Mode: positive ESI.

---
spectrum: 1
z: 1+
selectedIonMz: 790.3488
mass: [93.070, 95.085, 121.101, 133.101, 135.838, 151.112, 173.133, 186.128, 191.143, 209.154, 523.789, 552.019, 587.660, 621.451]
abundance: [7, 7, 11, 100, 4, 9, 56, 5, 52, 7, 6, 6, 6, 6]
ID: By mass alone: 173.133 C13H17+, 151.112 C10H15O+, 133.101 C10H13+, 121.101 C9H13+, 95.085 C7H11+, 93.070 C7H9+. RT = 5.8 min

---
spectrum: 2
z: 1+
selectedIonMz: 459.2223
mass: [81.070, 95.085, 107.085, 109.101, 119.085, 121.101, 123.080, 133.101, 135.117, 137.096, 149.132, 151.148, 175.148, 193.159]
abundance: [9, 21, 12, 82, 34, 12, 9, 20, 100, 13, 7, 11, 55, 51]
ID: [M+H]+ of C22H34O10; a weak lead is CC1=CC(=O)CC(C)(C)C1CCC(C)OC1OC(COC(=O)CC(=O)O)C(O)C(O)C1O or something close to it. Likely class: Fatty Acyls. Estimated probability 0.51. RT = 5.9 min.
Candidates for C22H34O10 [M+H]+, with the chance of each: 0.38 CC1=CC(=O)CC(C)(C)C1CCC(C)OC1OC(COC(=O)CC(=O)O)C(O)C(O)C1O | 0.62 none of these
Fragment ions: 81.070 = C6H9+ | 95.085 = C7H11+ | 107.085 = C8H11+ | 109.101 = C8H13+ | 119.085 = C9H11+ | 121.101 = C9H13+ | 123.080 = C8H11O+ | 133.101 = C10H13+ | 135.117 = C10H15+ | 137.096 = C9H13O+ | 149.132 = C11H17+ | 151.148 = C11H19+ | 175.148 = C13H19+ | 193.159 = C13H21O+

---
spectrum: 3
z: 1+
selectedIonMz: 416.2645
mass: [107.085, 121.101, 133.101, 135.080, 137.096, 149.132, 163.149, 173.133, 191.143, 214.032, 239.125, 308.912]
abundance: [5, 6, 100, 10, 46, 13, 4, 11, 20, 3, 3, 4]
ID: Likely formula C21H34O7 ([M+NH4]+, ion C21H38NO7+). Estimated probability 0.71. RT = 5.2 min.
Fragment ions: 107.085 = C8H11+ | 121.101 = C9H13+ | 133.101 = C10H13+ | 135.080 = C9H11O+ | 137.096 = C9H13O+ | 149.132 = C11H17+ | 173.133 = C13H17+ | 191.143 = C13H19O+

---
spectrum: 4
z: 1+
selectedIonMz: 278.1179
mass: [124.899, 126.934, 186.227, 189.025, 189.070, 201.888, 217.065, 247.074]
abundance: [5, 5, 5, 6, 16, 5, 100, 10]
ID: Neutral losses: CH5N to 247.074. Ranked ion formulas (unconfirmed): C18H16NO2+ (score 0.79, explains 46%). If right, neutral C18H15NO2, [M+H]+. If C18H16NO2+: fragments: 247.074 C17H11O2+, 217.065 C16H9O+, 189.070 C15H9+. RT = 5.4 min

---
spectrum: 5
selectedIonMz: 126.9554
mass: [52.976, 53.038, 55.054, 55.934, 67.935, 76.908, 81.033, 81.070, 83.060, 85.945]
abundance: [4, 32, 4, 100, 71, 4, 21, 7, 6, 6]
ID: No annotation. RT = 5.0 min

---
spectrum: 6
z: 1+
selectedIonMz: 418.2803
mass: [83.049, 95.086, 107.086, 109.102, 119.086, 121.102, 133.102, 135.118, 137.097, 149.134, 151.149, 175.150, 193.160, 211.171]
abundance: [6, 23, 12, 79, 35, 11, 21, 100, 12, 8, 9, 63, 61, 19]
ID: By mass alone: 121.102 C9H13+, 95.086 C7H11+, 83.049 C5H7O+. RT = 5.5 min

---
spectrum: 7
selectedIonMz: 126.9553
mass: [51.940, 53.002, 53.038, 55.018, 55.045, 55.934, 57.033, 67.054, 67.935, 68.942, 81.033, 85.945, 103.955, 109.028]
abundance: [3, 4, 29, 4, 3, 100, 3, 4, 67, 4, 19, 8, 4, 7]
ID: Unassigned. RT = 4.4 min

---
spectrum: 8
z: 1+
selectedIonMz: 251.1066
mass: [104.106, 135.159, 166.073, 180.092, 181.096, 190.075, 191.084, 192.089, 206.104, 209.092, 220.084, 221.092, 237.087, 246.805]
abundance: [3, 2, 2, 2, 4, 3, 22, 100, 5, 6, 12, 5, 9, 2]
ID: Ion formula C17H15O2+; adduct and structure open. This scan alone may not settle the call. Some main peaks are unassigned, so the spectrum may be mixed. RT = 4.8 min

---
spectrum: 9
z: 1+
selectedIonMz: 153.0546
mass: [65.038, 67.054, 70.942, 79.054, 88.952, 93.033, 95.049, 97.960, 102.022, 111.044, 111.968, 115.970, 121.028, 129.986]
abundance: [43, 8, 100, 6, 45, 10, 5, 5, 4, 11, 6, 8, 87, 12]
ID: Ion formula C8H9O3+; adduct and structure open. Some main peaks are unassigned, so the spectrum may be mixed. RT = 5.1 min

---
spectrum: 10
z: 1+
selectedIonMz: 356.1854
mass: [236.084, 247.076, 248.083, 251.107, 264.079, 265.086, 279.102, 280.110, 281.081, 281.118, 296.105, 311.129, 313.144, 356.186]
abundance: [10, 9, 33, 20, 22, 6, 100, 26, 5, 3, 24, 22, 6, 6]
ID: Likely N-Methylcorydine, COc1cc2c3c(c1O)-c1c(ccc(OC)c1OC)CC3[N+](C)(C)CC2 or a close isomer (C21H26NO4, [M]+). Likely class: Aporphines. Estimated probability 0.89. RT = 4.8 min.
Candidates for C21H26NO4 [M]+, with the chance of each: 0.21 Xanthoplanine, COc1cc2c(cc1O)CC1c3c(cc(OC)c(OC)c3-2)CC[N+]1(C)C | 0.09 Menisperine, COc1ccc2c(c1O)-c1c(OC)c(OC)cc3c1C(C2)[N+](C)(C)CC3 | 0.09 N-Methylcorydine, COc1cc2c3c(c1O)-c1c(ccc(OC)c1OC)CC3[N+](C)(C)CC2 | 0.05 COc1cc2c(cc1OC)-c1c(O)c(OC)cc3c1C(C2)[N+](C)(C)CC3 | 0.03 COc1cc2c(cc1O)-c1c(OC)c(OC)cc3c1C(C2)[N+](C)(C)CC3 | 0.53 none of these
Fragment ions: 236.084 = C16H12O2+• | 251.107 = C17H15O2+ | 279.102 = C18H15O3+ (loss of C3H11NO) | 296.105 = C18H16O4+• | 311.129 = C19H19O4+ (loss of C2H7N) | 313.144 = C19H21O4+ (loss of C2H5N) | 356.186 = C21H26NO4+ (precursor)

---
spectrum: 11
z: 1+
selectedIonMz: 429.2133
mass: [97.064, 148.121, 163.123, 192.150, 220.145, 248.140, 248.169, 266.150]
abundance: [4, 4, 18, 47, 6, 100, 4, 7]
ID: Ranked ion formulas (unconfirmed): C22H29N4O5+ (score 0.66, explains 87%); C19H31N6NaO2P+ (score 0.14, explains 100%). If right, neutral C22H28N4O5, [M+H]+. If C22H29N4O5+: assigned ions: 266.150 C13H20N3O3+, 220.145 C12H18N3O+, 192.150 C11H18N3+, 163.123 C10H15N2+, 97.064 C6H9O+. RT = 4.9 min

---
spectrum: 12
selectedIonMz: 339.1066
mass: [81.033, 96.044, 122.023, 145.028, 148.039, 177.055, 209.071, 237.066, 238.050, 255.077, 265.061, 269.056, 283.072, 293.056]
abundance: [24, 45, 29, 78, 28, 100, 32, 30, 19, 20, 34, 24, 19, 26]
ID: Best ion formula, uncertain: C16H19O8+. This scan alone may not settle the call. Some main peaks are unassigned, so the spectrum may be mixed. RT = 5.5 min

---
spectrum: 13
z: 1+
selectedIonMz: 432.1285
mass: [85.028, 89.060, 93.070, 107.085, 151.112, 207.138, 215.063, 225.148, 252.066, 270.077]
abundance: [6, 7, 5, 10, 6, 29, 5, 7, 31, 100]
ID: Best ion formula, uncertain: C21H22NO9+. Estimated probability 0.65. RT = 4.8 min.
Fragment ions: 85.028 = C4H5O2+ | 89.060 = C4H9O2+ | 93.070 = C7H9+ | 107.085 = C8H11+ | 151.112 = C10H15O+ | 270.077 = C15H12NO4+

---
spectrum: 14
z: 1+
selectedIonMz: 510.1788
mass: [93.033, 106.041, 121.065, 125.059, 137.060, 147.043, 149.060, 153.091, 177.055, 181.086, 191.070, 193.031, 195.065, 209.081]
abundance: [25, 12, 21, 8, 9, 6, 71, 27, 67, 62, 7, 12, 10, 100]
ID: Ranked ion formulas (unconfirmed): C24H32NO9S+ (score 0.51, explains 95%); C18H33NNaO14+ (score 0.31, explains 95%). If C24H32NO9S+: assigned ions: 209.081 C11H13O4+, 195.065 C10H11O4+, 193.031 C10H9O2S+, 191.070 C11H11O3+, 181.086 C10H13O3+, 177.055 C10H9O3+, 153.091 C9H13O2+, 149.060 C9H9O2+, 147.043 C9H7O2+, 137.060 C8H9O2+, 125.059 C7H9O2+, 121.065 C8H9O+, 93.033 C6H5O+. RT = 4.5 min

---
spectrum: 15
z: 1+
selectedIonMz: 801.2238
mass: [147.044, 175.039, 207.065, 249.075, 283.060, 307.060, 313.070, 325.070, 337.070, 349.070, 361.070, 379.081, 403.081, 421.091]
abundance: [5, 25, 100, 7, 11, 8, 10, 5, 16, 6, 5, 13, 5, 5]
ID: [M+H]+ of C38H40O19; a weak lead is COc1cc(C=CC(=O)OC2C(c3c(O)c(C4OC(CO)C(O)C(O)C4O)c4oc(-c5ccc(O)cc5)cc(=O)c4c3O)OC(CO)C(O)C2O)cc(OC)c1O or something close to it. Estimated probability 0.52. RT = 4.6 min.
Candidates for C38H40O19 [M+H]+, with the chance of each: 0.30 COc1cc(C=CC(=O)OC2C(c3c(O)c(C4OC(CO)C(O)C(O)C4O)c(O)c4c(=O)cc(-c5ccc(O)cc5)oc34)OC(CO)C(O)C2O)cc(OC)c1O | 0.25 COc1cc(C=CC(=O)OC2C(c3c(O)c(C4OC(CO)C(O)C(O)C4O)c4oc(-c5ccc(O)cc5)cc(=O)c4c3O)OC(CO)C(O)C2O)cc(OC)c1O | 0.45 none of these
Fragment ions: 147.044 = C9H7O2+ | 175.039 = C10H7O3+ | 207.065 = C11H11O4+ | 249.075 = C13H13O5+ | 283.060 = C16H11O5+ | 307.060 = C18H11O5+ | 313.070 = C17H13O6+ | 325.070 = C18H13O6+ | 337.070 = C19H13O6+ | 349.070 = C20H13O6+ | 361.070 = C21H13O6+ | 379.081 = C21H15O7+ | 403.081 = C23H15O7+ | 421.091 = C23H17O8+

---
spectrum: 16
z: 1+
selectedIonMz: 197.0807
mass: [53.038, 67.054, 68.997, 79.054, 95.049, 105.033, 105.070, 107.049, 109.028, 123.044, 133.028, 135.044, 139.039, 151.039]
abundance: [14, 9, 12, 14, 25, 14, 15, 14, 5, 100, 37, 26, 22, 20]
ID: Likely formula C10H12O4 ([M+H]+, ion C10H13O4+). Estimated probability 0.76. RT = 4.3 min.
Candidates for C10H12O4 [M+H]+, with the chance of each: 0.08 2',4',5'-Trihydroxybutyrophenone, CCCC(=O)c1cc(O)c(O)cc1O | 0.04 1-(2,4-dihydroxyphenyl)-2-ethoxyethanone, CCOCC(=O)c1ccc(O)cc1O | 0.88 none of these
Fragment ions: 53.038 = C4H5+ | 67.054 = C5H7+ | 68.997 = C3HO2+ | 79.054 = C6H7+ | 95.049 = C6H7O+ | 105.033 = C7H5O+ (loss of C3H8O3) | 105.070 = C8H9+ (loss of C2H4O4) | 107.049 = C7H7O+ (loss of C3H6O3) | 109.028 = C6H5O2+ (loss of C4H8O2) | 123.044 = C7H7O2+ (loss of C3H6O2) | 133.028 = C8H5O2+ (loss of C2H8O2) | 135.044 = C8H7O2+ (loss of C2H6O2) | 139.039 = C7H7O3+ (loss of C3H6O) | 151.039 = C8H7O3+ (loss of C2H6O)

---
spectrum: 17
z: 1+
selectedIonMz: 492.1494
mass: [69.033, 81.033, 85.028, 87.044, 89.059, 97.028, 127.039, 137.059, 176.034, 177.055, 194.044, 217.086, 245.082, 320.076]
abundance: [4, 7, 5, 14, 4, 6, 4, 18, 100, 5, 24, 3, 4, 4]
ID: Ranked ion formulas (unconfirmed): C23H26NO11+ (score 0.73, explains 91%). If right, neutral C23H22O11, [M+NH4]+. If C23H26NO11+: main product ions: 320.076 C15H14NO7+, 194.044 C9H8NO4+, 177.055 C10H9O3+, 176.034 C9H6NO3+, 137.059 C8H9O2+, 97.028 C5H5O2+, 87.044 C4H7O2+, 85.028 C4H5O2+, 81.033 C5H5O+, 69.033 C4H5O+. RT = 4.1 min

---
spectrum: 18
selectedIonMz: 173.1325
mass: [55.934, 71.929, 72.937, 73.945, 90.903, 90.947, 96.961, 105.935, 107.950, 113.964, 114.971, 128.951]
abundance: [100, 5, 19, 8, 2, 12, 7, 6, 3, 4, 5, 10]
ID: Likely inorganic or metal-containing ion. Estimated probability 0.80. RT = 4.8 min

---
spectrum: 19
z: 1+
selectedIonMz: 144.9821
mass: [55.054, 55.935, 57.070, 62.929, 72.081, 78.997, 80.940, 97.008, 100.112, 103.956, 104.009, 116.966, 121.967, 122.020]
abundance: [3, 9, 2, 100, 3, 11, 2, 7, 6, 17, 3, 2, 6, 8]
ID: Likely inorganic or metal-containing ion. Estimated probability 0.80. RT = 5.8 min

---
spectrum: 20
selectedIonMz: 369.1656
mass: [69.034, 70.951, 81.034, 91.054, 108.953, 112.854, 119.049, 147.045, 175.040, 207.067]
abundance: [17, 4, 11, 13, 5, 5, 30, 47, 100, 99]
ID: By mass alone: 91.054 C7H7+, 81.034 C5H5O+, 69.034 C4H5O+. RT = 5.8 min

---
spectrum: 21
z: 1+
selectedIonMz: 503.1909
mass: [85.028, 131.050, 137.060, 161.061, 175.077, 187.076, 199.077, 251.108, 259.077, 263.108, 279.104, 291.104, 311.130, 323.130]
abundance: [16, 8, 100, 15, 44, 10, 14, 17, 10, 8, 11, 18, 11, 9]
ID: By mass alone: 85.028 C4H5O2+. RT = 5.3 min

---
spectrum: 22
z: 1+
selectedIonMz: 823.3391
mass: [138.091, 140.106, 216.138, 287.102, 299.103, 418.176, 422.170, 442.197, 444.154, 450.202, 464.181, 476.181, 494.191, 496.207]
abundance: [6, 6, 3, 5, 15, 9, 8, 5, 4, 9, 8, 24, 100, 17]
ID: By mass alone: 140.106 C8H14NO+, 138.091 C8H12NO+. RT = 5.6 min

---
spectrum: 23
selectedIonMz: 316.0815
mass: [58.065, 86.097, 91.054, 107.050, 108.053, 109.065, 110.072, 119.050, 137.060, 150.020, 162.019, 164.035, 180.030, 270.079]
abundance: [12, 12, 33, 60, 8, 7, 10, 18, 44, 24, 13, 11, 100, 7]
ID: By mass alone: 109.065 C7H9O+, 107.050 C7H7O+, 91.054 C7H7+, 86.097 C5H12N+, 58.065 C3H8N+. Possible markers: 91.054 (benzyl or tropylium). RT = 4.3 min

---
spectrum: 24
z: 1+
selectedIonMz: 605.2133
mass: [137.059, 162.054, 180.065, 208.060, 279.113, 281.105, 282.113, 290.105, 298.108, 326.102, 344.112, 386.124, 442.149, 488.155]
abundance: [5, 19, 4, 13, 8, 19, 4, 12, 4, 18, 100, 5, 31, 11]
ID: Ranked ion formulas (unconfirmed): C32H33N2O10+ (score 0.20, explains 100%). RT = 5.0 min

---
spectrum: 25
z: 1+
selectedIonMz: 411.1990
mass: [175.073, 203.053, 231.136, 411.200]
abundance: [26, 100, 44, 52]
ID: Best ion formula, uncertain: C19H32NaO8+. Estimated probability 0.88. RT = 4.8 min.
Candidates for C19H32O8 [M+Na]+, with the chance of each: 0.13 Rehmaionoside C, CC(=O)C=CC1(O)C(C)(C)CCCC1(C)OC1OC(CO)C(O)C(O)C1O | 0.06 CC(=O)CCC1=C(C)C(OC2OC(CO)C(O)C(O)C2O)C(O)CC1(C)C | 0.03 Icariside B8, CC(=O)CCC1=C(C)C(O)C(OC2OC(CO)C(O)C(O)C2O)CC1(C)C | 0.78 none of these
Fragment ions: 175.073 = C9H12NaO2+ | 203.053 = C6H12NaO6+ | 411.200 = C19H32NaO8+ (precursor)

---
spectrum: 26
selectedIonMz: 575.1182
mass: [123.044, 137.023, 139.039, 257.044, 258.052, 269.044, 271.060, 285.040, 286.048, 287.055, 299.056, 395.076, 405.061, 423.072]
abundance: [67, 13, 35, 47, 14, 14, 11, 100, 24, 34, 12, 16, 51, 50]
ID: Likely formula C30H22O12 ([M+H]+, ion C30H23O12+). Estimated probability 0.71. RT = 4.8 min.
Fragment ions: 123.044 = C7H7O2+ | 137.023 = C7H5O3+ | 139.039 = C7H7O3+ | 257.044 = C14H9O5+ | 258.052 = C14H10O5+• | 269.044 = C15H9O5+ | 271.060 = C15H11O5+ | 285.040 = C15H9O6+ | 286.048 = C15H10O6+• | 287.055 = C15H11O6+ | 299.056 = C16H11O6+ | 395.076 = C21H15O8+ | 405.061 = C22H13O8+ | 423.072 = C22H15O9+

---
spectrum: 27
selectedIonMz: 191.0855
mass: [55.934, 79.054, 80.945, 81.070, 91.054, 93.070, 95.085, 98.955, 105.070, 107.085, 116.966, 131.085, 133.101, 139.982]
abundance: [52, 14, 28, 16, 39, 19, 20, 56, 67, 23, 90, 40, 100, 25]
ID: By mass alone: 95.085 C7H11+, 81.070 C6H9+. RT = 4.8 min

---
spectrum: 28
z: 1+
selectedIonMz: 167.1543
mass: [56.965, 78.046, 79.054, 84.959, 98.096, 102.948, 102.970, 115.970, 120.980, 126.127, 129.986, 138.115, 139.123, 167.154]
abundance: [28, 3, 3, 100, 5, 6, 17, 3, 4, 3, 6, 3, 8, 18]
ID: Best ion formula, uncertain: C10H19N2+. This spectrum alone may not be enough to confirm it. Some main peaks are unassigned, so the spectrum may be mixed. RT = 5.8 min

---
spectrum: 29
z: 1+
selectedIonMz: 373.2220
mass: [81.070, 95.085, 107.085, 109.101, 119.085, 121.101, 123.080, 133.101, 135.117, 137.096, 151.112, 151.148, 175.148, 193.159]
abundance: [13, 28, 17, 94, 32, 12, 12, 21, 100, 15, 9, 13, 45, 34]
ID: Likely formula C19H32O7 ([M+H]+, ion C19H33O7+). Likely class: Fatty Acyls. Estimated probability 0.97. RT = 5.5 min.
Candidates for C19H32O7 [M+H]+, with the chance of each: 0.12 CC1=CC(=O)CC(C)(C)C1CCC(C)OC1OC(CO)C(O)C(O)C1O | 0.88 none of these
Fragment ions: 81.070 = C6H9+ | 95.085 = C7H11+ | 107.085 = C8H11+ | 109.101 = C8H13+ | 119.085 = C9H11+ | 121.101 = C9H13+ | 123.080 = C8H11O+ | 133.101 = C10H13+ | 135.117 = C10H15+ | 137.096 = C9H13O+ | 151.112 = C10H15O+ | 151.148 = C11H19+ | 175.148 = C13H19+ | 193.159 = C13H21O+

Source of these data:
Species: Piper
MS platform: Orbitrap ID-X
Preparation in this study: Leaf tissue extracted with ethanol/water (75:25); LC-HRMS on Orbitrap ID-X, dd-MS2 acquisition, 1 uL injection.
Material: leaf
Method: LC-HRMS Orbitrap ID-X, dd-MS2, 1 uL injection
Extract: ethanol/water 75:25
Title: Piper Plants LC-HRMS Screening
Keywords: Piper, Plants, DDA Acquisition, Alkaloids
